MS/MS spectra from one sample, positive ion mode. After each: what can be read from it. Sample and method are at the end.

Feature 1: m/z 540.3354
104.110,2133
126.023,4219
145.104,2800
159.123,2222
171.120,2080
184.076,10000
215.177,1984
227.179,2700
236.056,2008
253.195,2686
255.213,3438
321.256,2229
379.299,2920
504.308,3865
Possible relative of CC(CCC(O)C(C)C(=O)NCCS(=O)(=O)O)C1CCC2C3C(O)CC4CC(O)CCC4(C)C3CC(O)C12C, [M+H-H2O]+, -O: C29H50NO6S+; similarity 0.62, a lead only. RT = 304 s

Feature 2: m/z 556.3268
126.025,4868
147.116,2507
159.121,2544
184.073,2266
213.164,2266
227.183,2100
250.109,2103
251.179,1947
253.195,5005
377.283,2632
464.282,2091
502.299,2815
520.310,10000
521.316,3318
Best ion formula, uncertain: C29H50NO7S+. Class: Steroids and steroid derivatives. RT = 274 s.
Ranked candidates for C29H51NO8S [M+H-H2O]+: CC(CCC(O)C(C)C(=O)NCCS(=O)(=O)O)C1CCC2C3C(O)CC4CC(O)CCC4(C)C3CC(O)C12C (0.10); something else (0.90)
Annotated peaks: 520.310 C29H46NO5S+ loss of 2 H2O; 502.299 C29H44NO4S+ loss of 3 H2O; 464.282 C26H42NO4S+ loss of C3H8O3; 253.195 C19H25+; 251.179 C19H23+; 227.183 C14H27S+; 213.164 C16H21+; 159.121 C9H19S+; 147.116 C11H15+

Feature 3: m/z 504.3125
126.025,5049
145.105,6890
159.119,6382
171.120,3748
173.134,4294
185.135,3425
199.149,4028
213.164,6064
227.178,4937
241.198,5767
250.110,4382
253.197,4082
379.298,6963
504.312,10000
Best ion formula, uncertain: C29H46NO4S+. RT = 287 s.
Annotated peaks: 504.312 C29H46NO4S+ (precursor); 241.198 C15H29S+; 227.178 C17H23+; 213.164 C16H21+; 185.135 C11H21S+; 171.120 C10H19S+; 159.119 C9H19S+; 145.105 C8H17S+

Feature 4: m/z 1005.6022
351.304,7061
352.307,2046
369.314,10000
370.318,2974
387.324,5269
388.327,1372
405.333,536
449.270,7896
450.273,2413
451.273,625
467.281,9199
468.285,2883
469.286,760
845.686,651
Best ion formula, uncertain: C52H93O14S2+. This ion alone may not settle the call. RT = 306 s.
Annotated peaks: 405.333 C26H45O3+

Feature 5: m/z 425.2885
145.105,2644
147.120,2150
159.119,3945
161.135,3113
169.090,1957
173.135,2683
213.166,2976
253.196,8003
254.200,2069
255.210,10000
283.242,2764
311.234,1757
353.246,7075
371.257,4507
Composition C24H41O6+; not identified further. A better scan would help confirm this. Much of the strong signal is not assigned to this ion. RT = 259 s

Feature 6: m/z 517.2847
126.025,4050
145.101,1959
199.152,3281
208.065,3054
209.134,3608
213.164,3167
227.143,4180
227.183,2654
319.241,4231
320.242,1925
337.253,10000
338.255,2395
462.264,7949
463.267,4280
Likely formula C26H44O8S ([M+H]+, ion C26H45O8S+). Class: Steroids and steroid derivatives. RT = 228 s.
Ranked candidates for C26H44O8S [M+H]+: CC(CCC(=O)OCCS(=O)(=O)O)C1CCC2C3C(O)CC4CC(O)CCC4(C)C3CC(O)C12C (0.40); something else (0.60)
Annotated peaks: 227.183 C14H27S+; 227.143 C16H19O+; 213.164 C16H21+; 199.152 C12H23S+; 145.101 C11H13+

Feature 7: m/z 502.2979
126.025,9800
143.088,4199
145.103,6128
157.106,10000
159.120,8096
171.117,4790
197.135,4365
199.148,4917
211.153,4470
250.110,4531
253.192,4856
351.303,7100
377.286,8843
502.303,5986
No confident match or formula. RT = 314 s

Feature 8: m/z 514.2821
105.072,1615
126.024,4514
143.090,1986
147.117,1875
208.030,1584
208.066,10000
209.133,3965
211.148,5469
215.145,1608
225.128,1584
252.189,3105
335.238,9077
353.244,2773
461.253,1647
Likely formula C26H43NO7S ([M+H]+, ion C26H44NO7S+). Class: Steroids and steroid derivatives. RT = 218 s.
Ranked candidates for C26H43NO7S [M+H]+: 7-oxo-taurodeoxycholate, CC(CCC(=O)NCCS(=O)(=O)O)C1CCC2C3C(=O)CC4CC(O)CCC4(C)C3CC(O)C12C (0.11); CC(CCC(=O)NCCS(=O)(=O)O)C1C(O)CC2C3C(O)CC4CC(=O)CCC4(C)C3CCC21C (in silico) (0.10); something else (0.79)
Annotated peaks: 461.253 C23H41O7S+ loss of C3H3N; 353.244 C24H33O2+; 211.148 C16H19+; 208.066 C7H14NO4S+; 147.117 C11H15+; 143.090 C8H15S+

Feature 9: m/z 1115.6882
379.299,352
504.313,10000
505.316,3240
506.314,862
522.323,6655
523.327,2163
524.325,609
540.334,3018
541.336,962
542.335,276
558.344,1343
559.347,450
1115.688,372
Composition C58H103N2O14S2+; not identified further. RT = 282 s

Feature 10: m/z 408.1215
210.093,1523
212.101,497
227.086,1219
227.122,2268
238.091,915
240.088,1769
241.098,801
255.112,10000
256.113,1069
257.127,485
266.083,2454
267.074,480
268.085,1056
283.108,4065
Likely formula C18H21N3O6S ([M+H]+, ion C18H22N3O6S+). RT = 196 s.
Annotated peaks: 267.074 C15H11N2O3+; 257.127 C15H17N2O2+; 255.112 C15H15N2O2+; 238.091 C12H16NO2S+

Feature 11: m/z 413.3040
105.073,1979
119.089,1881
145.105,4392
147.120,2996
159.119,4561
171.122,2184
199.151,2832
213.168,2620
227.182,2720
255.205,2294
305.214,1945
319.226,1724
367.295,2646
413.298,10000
Mass differences fit CH2O2 to 367.295. RT = 312 s

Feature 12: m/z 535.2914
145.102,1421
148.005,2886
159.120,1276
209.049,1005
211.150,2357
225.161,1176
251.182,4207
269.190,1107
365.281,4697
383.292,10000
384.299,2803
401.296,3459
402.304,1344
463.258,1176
Likely formula C26H46O9S ([M+H]+, ion C26H47O9S+). Much of the strong signal is not assigned to this ion. RT = 228 s

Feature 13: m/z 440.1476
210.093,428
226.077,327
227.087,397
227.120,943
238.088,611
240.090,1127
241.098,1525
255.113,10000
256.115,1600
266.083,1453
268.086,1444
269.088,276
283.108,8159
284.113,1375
Ranked ion formulas (unconfirmed): C19H26N3O7S+ 0.16; C21H27ClNO7+ 0.15. RT = 196 s

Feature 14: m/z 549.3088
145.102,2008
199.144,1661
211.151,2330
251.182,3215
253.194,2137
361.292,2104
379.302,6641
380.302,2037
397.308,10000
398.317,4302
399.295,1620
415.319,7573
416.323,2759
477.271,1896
Likely formula C27H48O9S ([M+H]+, ion C27H49O9S+). Class: Steroids and steroid derivatives. RT = 241 s.
Annotated peaks: 477.271 C27H41O5S+ loss of H8O4; 415.319 C24H47O3S+; 399.295 C23H43O3S+; 253.194 C19H25+; 211.151 C13H23S+; 145.102 C11H13+

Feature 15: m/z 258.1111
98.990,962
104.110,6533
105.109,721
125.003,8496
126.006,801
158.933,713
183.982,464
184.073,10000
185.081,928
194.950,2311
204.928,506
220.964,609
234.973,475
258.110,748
Composition C8H21NO6P+; not identified further. A better scan would help confirm this. RT = 18 s.
Annotated peaks: 258.110 C8H21NO6P+ (precursor); 184.073 C5H15NO4P+ loss of C3H6O2

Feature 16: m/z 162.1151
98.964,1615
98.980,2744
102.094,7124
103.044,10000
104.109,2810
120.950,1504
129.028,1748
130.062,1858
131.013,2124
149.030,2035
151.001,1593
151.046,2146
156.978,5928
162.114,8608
Mass differences fit C2H4O2 to 102.094. Fragments with one fitting formula: 104.109 C5H14NO+. Often a marker: 104.109 (choline); isomers are possible. RT = 17 s

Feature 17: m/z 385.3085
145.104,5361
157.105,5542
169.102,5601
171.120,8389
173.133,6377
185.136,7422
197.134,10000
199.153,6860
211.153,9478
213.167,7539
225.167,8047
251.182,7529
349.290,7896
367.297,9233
Best ion formula, uncertain: C26H41O2+. Much of the strong signal is not assigned to this ion. RT = 250 s

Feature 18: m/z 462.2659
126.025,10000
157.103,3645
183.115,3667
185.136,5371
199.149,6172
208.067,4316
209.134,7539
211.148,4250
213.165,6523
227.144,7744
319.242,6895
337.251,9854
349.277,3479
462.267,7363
Best ion formula, uncertain: C26H40NO4S+. RT = 254 s.
Annotated peaks: 462.267 C26H40NO4S+ (precursor); 337.251 C24H33O+; 211.148 C16H19+; 185.136 C11H21S+; 183.115 C14H15+; 157.103 C9H17S+

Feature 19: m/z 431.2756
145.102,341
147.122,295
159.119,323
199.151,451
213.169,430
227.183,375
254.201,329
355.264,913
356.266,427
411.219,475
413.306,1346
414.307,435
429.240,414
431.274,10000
Composition C24H40NaO5+; not identified further. RT = 300 s

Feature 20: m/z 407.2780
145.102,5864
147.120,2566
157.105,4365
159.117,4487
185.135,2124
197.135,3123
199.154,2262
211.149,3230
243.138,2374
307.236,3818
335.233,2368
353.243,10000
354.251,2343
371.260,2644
Composition C24H39O5+; not identified further. A better scan would help confirm this. RT = 245 s

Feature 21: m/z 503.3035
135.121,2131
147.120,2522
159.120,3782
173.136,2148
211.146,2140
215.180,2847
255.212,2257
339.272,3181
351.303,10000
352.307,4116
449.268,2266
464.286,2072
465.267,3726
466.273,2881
Best ion formula, uncertain: C26H47O7S+. Class: Steroids and steroid derivatives. RT = 311 s.
Ranked candidates for C26H46O7S [M+H]+: CCC1C(O)C2C3CCC(C(C)CCCOS(=O)(=O)O)C3(C)CC(O)C2C2(C)CCC(O)CC12 (0.34); CC(CCCOCCS(=O)(=O)O)C1CCC2C3C(O)C(O)C4CC(O)CCC4(C)C3CCC12C (0.06); CCC1C(O)C2C3CCC(C(C)CC(C)(O)OS(=O)(=O)O)C3(C)CCC2C2(C)CCC(O)CC12 (0.05); something else (0.55)
Annotated peaks: 449.268 C26H41O4S+ loss of 3 H2O; 339.272 C21H39OS+; 215.180 C16H23+; 211.146 C16H19+; 173.136 C10H21S+; 159.120 C9H19S+; 147.120 C8H19S+

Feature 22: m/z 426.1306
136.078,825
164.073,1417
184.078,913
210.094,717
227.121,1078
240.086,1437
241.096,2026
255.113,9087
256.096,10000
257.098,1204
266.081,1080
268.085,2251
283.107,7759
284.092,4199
Ranked ion formulas (unconfirmed): C22H24N3O2S2+ 0.11. RT = 173 s

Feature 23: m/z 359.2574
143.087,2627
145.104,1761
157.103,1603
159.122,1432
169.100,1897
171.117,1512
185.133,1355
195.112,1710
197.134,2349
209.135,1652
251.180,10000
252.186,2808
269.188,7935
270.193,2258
Best ion formula, uncertain: C23H35O3+. Much of the strong signal is not assigned to this ion. RT = 236 s

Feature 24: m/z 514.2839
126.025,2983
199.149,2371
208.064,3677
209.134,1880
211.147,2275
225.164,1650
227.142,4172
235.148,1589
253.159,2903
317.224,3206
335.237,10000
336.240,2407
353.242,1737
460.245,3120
Tentatively 7-oxo-taurodeoxycholate, CC(CCC(=O)NCCS(=O)(=O)O)C1CCC2C3C(=O)CC4CC(O)CCC4(C)C3CC(O)C12C (C26H43NO7S, [M+H]+). Class: Steroids and steroid derivatives. RT = 246 s.
Ranked candidates for C26H43NO7S [M+H]+: 7-oxo-taurodeoxycholate, CC(CCC(=O)NCCS(=O)(=O)O)C1CCC2C3C(=O)CC4CC(O)CCC4(C)C3CC(O)C12C (0.51); something else (0.49)
Annotated peaks: 317.224 C24H29+; 235.148 C18H19+; 227.142 C16H19O+; 211.147 C16H19+; 208.064 C7H14NO4S+

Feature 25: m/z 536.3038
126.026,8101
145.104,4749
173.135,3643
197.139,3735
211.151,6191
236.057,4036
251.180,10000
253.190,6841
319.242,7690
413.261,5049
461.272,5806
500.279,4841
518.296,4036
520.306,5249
Best ion formula, uncertain: C29H46NO6S+. RT = 273 s.
Annotated peaks: 518.296 C29H44NO5S+ loss of H2O; 500.279 C29H42NO4S+ loss of 2 H2O; 461.272 C27H41O4S+ loss of C2H5NO2; 211.151 C13H23S+; 173.135 C10H21S+; 145.104 C8H17S+

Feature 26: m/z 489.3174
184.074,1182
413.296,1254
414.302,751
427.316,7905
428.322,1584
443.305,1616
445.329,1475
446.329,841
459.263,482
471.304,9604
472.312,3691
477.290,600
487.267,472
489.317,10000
Likely formula C27H46O6 ([M+Na]+, ion C27H46NaO6+). Class: Steroids and steroid derivatives. RT = 312 s.
Ranked candidates for C27H46O6 [M+Na]+: CC(CCC(O)C(C)C(=O)O)C1CCC2C3C(O)CC4CC(O)CCC4(C)C3CC(O)C12C (0.07); CC(CCCC(C)(O)C(=O)O)C1CCC2C3C(O)CC4CC(O)CCC4(C)C3CC(O)C12C (0.05); something else (0.88)
Annotated peaks: 489.317 C27H46NaO6+ (precursor); 471.304 C27H44NaO5+ loss of H2O; 445.329 C26H46NaO4+ loss of CO2; 427.316 C26H44NaO3+ loss of CH2O3

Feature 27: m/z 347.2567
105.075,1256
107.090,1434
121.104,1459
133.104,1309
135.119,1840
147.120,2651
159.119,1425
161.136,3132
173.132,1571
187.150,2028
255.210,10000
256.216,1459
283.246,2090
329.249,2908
Best ion formula, uncertain: C22H35O3+. This ion alone may not settle the call. Much of the strong signal is not assigned to this ion. RT = 309 s

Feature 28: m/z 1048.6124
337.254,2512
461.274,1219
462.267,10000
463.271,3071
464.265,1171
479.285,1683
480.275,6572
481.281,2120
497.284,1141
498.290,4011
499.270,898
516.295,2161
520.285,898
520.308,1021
Best ion formula, uncertain: C52H94N3O14S2+. This ion alone may not settle the call. RT = 268 s

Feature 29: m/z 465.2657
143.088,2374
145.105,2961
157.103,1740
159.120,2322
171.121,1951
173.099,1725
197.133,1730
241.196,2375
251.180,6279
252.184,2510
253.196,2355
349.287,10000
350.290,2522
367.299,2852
Best ion formula, uncertain: C26H41O5S+. A better scan would help confirm this. RT = 249 s.
Annotated peaks: 367.299 C26H39O+ loss of H2O4S; 197.133 C15H17+; 173.099 C9H17OS+; 171.121 C10H19S+; 159.120 C9H19S+; 145.105 C8H17S+; 143.088 C8H15S+

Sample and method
Source given for the study: animalia
Instrument: maXis
Preparation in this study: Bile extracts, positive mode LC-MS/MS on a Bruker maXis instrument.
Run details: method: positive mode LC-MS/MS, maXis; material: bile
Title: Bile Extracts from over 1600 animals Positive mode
Tags: Bile Acids, Animals, Bile Salts
Repository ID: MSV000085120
